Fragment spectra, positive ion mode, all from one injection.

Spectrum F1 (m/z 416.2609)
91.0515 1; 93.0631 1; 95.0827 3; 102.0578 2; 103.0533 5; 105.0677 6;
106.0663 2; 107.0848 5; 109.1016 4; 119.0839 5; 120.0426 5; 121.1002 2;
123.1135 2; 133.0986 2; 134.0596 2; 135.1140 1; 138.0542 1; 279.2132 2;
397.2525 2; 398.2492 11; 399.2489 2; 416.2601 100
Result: Neutral losses: H2O to 398.2492. Ranked ion formulas (unconfirmed): C19H39NNaO7+ (score 0.74, explains 85%). If right, neutral C19H39NO7, [M+Na]+. Under C19H39NNaO7+: fragment formulas: 398.2492 C19H37NNaO6+, 279.2132 C14H31O5+, 138.0542 C7H8NO2+, 134.0596 C8H8NO+, 121.1002 C9H13+, 109.1016 C8H13+, 107.0848 C8H11+, 106.0663 C7H8N+, 103.0533 C8H7+. Eluted at 22.5 min.

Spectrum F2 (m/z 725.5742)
107.0831 3; 253.1940 4; 254.2014 7; 309.2574 100 [C23H33+]; 310.2598 27; 311.2634 3;
327.2681 79 [C23H35O+]; 328.2710 23; 329.2721 2; 345.2788 7 [C23H37O2+]; 707.5597 5 [C46H75O5+ (H2O lost)]; 708.5633 3;
725.5707 8 [precursor]
Result: Best ion formula, uncertain: C46H77O6+. This ion alone may not settle the call. Confidence 0.78. Eluted at 22.5 min.

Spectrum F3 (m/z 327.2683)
91.0504 3; 92.0536 2; 95.0811 2; 105.0692 16 [C8H9+]; 107.0844 4 [C8H11+]; 109.0964 3;
129.0719 3; 131.0823 3; 143.0852 2; 145.0999 5 [C11H13+ (C12H22O lost)]; 253.1909 6 [C19H25+ (C4H10O lost)]; 254.2034 17;
255.2059 5; 309.2575 100 [C23H33+ (H2O lost)]; 310.2604 34; 311.2598 3
Result: Best ion formula, uncertain: C23H35O+. Confidence 0.63. Eluted at 22.6 min.

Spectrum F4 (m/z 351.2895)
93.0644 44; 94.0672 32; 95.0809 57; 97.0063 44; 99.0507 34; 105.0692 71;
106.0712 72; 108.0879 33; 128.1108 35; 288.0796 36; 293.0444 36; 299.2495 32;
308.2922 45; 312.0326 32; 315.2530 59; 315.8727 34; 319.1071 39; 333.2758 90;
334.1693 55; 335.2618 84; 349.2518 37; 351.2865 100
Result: Best ion formula, uncertain: C22H39O3+. Some main peaks are unassigned, so the spectrum may be mixed. Eluted at 22.7 min.

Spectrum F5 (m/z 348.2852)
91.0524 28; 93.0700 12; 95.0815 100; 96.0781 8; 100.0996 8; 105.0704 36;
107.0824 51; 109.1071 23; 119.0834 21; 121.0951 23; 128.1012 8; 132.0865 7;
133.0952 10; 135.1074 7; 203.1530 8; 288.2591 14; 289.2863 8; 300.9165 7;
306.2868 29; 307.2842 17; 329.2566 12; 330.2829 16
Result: By mass alone: 133.0952 C5H13N2O2+, 121.0951 C4H13N2O2+, 93.0700 C7H9+. Eluted at 22.7 min.

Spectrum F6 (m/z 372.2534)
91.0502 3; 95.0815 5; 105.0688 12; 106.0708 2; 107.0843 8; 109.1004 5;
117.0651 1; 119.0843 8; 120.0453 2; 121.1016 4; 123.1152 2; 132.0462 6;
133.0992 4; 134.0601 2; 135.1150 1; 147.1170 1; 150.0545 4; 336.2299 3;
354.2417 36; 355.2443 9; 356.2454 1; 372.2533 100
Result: Neutral losses: H2O to 354.2417. By mass alone: 121.1016 C9H13+. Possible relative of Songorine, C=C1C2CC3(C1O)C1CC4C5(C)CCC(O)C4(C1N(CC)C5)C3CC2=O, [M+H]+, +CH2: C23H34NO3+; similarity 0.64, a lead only. Eluted at 22.8 min.

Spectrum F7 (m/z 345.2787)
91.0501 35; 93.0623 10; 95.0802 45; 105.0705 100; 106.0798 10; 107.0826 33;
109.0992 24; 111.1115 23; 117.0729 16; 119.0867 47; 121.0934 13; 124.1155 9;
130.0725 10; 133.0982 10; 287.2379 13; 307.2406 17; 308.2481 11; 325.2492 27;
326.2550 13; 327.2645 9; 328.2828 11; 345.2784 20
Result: Best ion formula, uncertain: C23H37O2+. Eluted at 22.9 min.

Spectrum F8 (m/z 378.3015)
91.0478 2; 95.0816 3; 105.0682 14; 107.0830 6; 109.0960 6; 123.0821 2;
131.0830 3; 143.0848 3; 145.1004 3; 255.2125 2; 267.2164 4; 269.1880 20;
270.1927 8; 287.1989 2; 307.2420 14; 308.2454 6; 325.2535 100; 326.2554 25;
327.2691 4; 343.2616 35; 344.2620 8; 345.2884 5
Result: Neutral losses: H2O + NH3 to 343.2616. Ranked ion formulas (unconfirmed): C23H40NO3+ (score 0.79, explains 64%). If right, neutral C23H39NO3, [M+H]+. Under C23H40NO3+: fragment formulas: 343.2616 C23H35O2+, 325.2535 C23H33O+, 307.2420 C23H31+, 105.0682 C8H9+. Eluted at 22.9 min.

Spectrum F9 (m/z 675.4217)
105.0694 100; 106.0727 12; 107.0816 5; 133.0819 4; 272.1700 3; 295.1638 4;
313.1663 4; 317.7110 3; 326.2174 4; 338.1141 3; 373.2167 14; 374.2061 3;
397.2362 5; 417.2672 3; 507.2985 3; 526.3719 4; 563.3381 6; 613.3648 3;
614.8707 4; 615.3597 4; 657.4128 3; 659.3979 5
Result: Ranked ion formulas (unconfirmed): C37H59N2O9+ (score 0.15, explains 89%). Eluted at 23.0 min.

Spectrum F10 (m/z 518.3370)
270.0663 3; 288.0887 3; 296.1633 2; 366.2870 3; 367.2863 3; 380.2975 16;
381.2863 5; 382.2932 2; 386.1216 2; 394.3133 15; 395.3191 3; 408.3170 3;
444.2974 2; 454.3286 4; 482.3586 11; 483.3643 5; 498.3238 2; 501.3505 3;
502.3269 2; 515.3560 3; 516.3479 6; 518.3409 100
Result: Neutral losses: HF to 498.3238, HCl to 482.3586. Eluted at 23.1 min.

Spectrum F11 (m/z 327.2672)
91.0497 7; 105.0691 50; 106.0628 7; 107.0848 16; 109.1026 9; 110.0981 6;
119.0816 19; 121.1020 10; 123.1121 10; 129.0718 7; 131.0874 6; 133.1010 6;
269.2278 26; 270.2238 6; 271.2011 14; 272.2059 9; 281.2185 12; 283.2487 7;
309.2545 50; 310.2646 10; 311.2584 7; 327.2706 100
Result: Neutral losses: H2O to 309.2545, C4H8 to 271.2011. By mass alone: 133.1010 C10H13+, 121.1020 C9H13+. Eluted at 23.3 min.

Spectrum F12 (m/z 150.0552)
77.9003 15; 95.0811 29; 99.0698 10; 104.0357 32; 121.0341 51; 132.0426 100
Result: Best ion formula, uncertain: C8H8NO2+. Some main peaks are unassigned, so the spectrum may be mixed. Eluted at 23.4 min.

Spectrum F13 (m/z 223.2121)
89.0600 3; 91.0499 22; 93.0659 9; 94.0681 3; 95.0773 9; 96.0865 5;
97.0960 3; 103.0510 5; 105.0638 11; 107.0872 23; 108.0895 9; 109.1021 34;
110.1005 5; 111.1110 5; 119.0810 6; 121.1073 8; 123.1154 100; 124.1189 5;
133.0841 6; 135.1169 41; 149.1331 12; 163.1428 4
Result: Unknown. Eluted at 23.4 min.

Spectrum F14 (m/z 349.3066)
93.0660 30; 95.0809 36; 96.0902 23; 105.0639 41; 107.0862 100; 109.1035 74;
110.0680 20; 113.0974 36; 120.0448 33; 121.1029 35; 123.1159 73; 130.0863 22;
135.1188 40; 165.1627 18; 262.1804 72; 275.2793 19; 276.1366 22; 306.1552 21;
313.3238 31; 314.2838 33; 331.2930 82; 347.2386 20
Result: Neutral losses: H2O to 331.2930. By mass alone: 113.0974 C7H13O+, 107.0862 C8H11+, 105.0639 C3H9N2O2+. Eluted at 23.6 min.

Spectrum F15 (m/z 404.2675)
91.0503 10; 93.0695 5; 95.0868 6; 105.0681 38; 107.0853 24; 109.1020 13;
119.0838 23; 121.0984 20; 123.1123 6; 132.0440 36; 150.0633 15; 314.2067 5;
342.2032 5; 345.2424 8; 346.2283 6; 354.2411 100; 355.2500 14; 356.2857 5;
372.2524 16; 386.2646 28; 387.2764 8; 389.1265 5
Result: By mass alone: 109.1020 C8H13+, 95.0868 C7H11+. Eluted at 23.7 min.

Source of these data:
Sample origin: Streptomyces
Mass spectrometer: micrOTOF-Q II
Study design: Marine bacteria isolates were grown in A1 liquid medium and extracted with ethyl acetate for molecular networking. Isolates are annotated with insecticidal and cytotoxic activity and origin.
Material: bacterial culture extract
Medium: A1 liquid medium
Setting: deep sea
Insecticidal activity class: C
Method: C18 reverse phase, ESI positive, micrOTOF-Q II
Extract: ethyl acetate
Title: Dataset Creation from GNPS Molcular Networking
